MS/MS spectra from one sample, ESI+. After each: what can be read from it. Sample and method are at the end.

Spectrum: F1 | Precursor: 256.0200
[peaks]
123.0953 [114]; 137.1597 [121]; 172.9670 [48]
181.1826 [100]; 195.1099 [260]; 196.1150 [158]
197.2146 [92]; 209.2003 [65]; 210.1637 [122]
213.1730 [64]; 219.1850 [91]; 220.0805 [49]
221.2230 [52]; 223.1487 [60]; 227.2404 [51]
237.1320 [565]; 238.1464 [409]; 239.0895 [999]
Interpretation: Ion formula probably C9H10N3O2S2+. Retention 170 s.

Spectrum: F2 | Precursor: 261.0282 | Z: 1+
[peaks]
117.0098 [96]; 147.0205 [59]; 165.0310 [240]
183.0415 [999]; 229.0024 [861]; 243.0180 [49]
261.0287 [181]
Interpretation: Reads as metal adduct ion. Retention 140 s.

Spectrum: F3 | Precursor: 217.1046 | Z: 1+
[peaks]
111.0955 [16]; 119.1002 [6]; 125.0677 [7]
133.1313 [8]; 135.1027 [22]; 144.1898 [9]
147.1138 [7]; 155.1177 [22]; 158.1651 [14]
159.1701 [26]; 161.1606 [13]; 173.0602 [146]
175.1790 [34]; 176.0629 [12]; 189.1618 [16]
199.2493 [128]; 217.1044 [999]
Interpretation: Not annotated. Retention 164 s.

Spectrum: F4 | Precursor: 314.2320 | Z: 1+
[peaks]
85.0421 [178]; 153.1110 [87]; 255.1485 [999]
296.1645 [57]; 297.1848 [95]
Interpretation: Ion formula probably C17H32NO4+. A better scan would help confirm this. Retention 189 s.

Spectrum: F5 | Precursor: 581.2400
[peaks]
253.0911 [111]; 295.0864 [999] [C20H11N2O+]; 537.2759 [148]
563.2948 [50]
Interpretation: Ion formula probably C33H33N4O6+. A better scan would help confirm this. Retention 142 s.

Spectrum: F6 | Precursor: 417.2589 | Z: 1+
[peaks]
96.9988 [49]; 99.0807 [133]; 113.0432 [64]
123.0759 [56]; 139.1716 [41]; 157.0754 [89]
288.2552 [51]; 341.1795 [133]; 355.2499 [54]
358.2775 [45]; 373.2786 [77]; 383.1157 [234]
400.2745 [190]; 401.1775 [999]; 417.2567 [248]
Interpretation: Small ions: 157.0754 C10H9N2+, 99.0807 C6H11O+. Retention 124 s.

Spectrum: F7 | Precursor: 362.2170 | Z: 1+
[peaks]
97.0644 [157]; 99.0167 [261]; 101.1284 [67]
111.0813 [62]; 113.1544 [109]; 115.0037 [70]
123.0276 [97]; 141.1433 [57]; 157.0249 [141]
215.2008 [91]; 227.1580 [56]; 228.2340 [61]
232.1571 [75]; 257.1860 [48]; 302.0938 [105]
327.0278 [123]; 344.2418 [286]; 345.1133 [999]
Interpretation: Composition C17H32NO7+; not identified further. A better scan would help confirm this. Much of the strong signal is not assigned to this ion. Retention 181 s.

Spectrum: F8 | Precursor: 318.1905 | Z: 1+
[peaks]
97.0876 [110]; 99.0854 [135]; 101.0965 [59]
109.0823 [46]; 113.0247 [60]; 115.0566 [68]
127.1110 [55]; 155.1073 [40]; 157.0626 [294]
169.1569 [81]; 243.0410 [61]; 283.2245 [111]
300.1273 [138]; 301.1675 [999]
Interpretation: Composition C15H28NO6+; not identified further. A better scan would help confirm this. Retention 136 s.

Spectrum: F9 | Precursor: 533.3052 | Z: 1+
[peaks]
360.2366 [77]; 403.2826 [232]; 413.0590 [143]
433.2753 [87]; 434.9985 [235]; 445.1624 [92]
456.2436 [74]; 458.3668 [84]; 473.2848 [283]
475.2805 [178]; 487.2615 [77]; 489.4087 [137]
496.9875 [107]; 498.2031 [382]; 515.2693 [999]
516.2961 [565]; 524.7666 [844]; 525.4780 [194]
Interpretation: Ion formula probably C25H45N2O10+. Another ion of the same compound would help confirm this. Retention 132 s.

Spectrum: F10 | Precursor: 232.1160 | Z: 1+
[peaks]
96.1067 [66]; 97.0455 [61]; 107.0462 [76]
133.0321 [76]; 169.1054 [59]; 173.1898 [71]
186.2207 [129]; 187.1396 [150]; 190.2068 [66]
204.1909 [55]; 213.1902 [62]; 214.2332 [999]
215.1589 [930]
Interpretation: Ion formula probably C8H19NNaO5+. Another ion of the same compound would help confirm this. Retention 167 s.

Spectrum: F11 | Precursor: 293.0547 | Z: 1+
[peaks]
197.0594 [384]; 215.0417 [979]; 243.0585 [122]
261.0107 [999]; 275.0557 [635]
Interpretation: Reads as inorganic or metal-containing ion. A better scan would help confirm this. Retention 156 s.

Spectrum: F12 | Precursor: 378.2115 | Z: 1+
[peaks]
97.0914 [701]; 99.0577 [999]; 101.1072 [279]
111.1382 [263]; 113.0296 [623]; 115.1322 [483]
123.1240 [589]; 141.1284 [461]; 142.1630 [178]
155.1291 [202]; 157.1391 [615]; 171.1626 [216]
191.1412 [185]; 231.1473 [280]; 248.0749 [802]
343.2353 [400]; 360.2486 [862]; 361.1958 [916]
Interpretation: Small ions: 101.1072 C5H13N2+. Retention 126 s.

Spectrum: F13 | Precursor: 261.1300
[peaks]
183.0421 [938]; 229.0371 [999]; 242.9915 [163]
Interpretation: Composition C10H22NaO6+; not identified further. Another ion of the same compound would help confirm this. Much of the strong signal is not assigned to this ion. Retention 164 s.

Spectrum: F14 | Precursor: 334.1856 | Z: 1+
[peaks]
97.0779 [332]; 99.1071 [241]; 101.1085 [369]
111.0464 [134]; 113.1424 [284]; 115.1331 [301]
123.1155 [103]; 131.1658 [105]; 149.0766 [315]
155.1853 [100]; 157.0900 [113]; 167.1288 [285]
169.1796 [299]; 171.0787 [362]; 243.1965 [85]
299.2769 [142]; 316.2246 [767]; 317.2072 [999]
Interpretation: Composition C15H28NO7+; not identified further. A better scan would help confirm this. Much of the strong signal is not assigned to this ion. Retention 185 s.

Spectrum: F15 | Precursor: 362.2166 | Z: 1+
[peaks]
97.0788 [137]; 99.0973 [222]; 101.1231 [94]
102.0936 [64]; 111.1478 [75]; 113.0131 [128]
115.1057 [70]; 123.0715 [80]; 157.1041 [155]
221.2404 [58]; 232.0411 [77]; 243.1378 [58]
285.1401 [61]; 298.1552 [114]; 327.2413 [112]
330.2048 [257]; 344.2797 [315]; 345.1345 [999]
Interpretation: Composition C17H32NO7+; not identified further. A better scan would help confirm this. Retention 145 s.

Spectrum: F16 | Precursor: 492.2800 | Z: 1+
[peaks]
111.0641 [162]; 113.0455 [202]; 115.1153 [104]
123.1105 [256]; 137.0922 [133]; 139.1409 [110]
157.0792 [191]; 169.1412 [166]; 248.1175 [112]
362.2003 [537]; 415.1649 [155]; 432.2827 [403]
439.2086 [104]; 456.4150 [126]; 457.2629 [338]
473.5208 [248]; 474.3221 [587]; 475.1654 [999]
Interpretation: Ion formula probably C23H42NO10+. A better scan would help confirm this. Retention 123 s.

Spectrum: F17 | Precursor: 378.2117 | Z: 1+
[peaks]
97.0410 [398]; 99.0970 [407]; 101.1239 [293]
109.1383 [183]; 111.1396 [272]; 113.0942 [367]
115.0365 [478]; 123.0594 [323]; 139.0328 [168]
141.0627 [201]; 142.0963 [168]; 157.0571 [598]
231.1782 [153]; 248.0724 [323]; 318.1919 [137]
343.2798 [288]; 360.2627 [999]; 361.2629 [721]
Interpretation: Ion formula probably C17H32NO8+. A better scan would help confirm this. Much of the strong signal is not assigned to this ion. Retention 200 s.

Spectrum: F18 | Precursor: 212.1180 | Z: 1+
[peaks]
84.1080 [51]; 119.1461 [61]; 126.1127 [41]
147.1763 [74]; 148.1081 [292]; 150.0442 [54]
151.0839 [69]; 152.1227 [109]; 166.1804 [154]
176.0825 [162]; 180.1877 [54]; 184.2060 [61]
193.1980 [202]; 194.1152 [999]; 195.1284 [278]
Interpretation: Ion formula probably C13H14N3+. A better scan would help confirm this. Retention 178 s.

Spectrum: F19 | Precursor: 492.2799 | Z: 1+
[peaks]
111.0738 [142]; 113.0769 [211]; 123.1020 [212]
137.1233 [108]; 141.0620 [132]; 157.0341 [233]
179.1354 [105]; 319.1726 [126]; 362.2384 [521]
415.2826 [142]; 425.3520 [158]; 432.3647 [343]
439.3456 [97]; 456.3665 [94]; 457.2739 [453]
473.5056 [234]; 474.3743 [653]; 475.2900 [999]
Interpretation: Ion formula probably C23H42NO10+. A better scan would help confirm this. Retention 191 s.

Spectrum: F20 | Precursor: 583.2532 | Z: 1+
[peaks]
284.1492 [54] [C14H22NO5+]; 285.1904 [53] [C13H25N4O3+]; 295.1541 [140]
296.1526 [158] [C18H20N2O2+•]; 297.1551 [999] [C13H21N4O4+]; 299.2019 [98]
509.2678 [71]; 510.3295 [56]; 523.3499 [63]
538.3752 [209]; 539.3258 [190]; 564.3658 [48]
565.3152 [151]; 566.3218 [101]
Interpretation: Ion formula probably C33H35N4O6+. Retention 139 s.

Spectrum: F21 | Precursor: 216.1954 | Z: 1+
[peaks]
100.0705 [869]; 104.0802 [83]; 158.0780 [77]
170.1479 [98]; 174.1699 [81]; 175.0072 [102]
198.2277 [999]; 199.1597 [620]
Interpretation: Ion formula probably C12H26NO2+. Retention 201 s.

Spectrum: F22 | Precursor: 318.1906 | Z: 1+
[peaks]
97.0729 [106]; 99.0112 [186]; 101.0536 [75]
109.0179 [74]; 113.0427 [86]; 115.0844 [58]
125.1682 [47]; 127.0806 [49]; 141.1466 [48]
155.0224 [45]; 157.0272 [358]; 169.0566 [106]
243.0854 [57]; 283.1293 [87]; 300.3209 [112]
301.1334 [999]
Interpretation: Composition C15H28NO6+; not identified further. A better scan would help confirm this. Much of the strong signal is not assigned to this ion. Retention 107 s.

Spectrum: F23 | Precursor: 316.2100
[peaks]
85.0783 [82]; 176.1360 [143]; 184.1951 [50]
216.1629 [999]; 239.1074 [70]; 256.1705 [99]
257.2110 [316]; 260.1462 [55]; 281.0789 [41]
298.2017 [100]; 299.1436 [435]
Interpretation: Ion formula probably C16H30NO5+. A better scan would help confirm this. Retention 190 s.

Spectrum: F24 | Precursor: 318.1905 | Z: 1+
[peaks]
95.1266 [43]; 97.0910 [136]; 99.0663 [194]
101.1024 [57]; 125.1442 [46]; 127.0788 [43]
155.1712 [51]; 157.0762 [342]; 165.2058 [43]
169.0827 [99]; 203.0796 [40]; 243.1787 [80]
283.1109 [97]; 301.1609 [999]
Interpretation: Composition C15H28NO6+; not identified further. A better scan would help confirm this. Retention 173 s.

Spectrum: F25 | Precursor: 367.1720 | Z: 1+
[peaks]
121.0623 [36] [C6H10NaO+]; 123.0416 [246] [C5H8NaO2+]; 137.0574 [78] [C6H10NaO2+]
165.0520 [37] [C7H10NaO3+]; 179.0680 [38] [C8H12NaO3+]; 181.0836 [45] [C8H14NaO3+]
193.0834 [66] [C9H14NaO3+]; 203.0292 [76]; 209.0783 [65] [C9H14NaO4+]
223.0939 [47] [C10H16NaO4+]; 237.1098 [150] [C11H18NaO4+]; 253.1049 [70] [C11H18NaO5+]
265.1407 [87] [C13H22NaO4+]; 279.1566 [76] [C14H24NaO4+]; 285.0708 [54]
293.1359 [37] [C14H22NaO5+]; 307.1520 [63] [C15H24NaO5+]; 367.1736 [999] [C17H28NaO7+ precursor]
Interpretation: Ion C17H28NaO7+, likely [M+Na]+ of C17H28O7; structure open. Retention 160 s.

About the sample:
Mass spectrometer: LTQ Velos ETD
Study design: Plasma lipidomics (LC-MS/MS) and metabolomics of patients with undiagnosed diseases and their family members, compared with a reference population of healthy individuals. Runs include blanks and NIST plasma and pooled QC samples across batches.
Run type: pooled QC
Method: LC-MS/MS lipidomics, positive mode
Dataset: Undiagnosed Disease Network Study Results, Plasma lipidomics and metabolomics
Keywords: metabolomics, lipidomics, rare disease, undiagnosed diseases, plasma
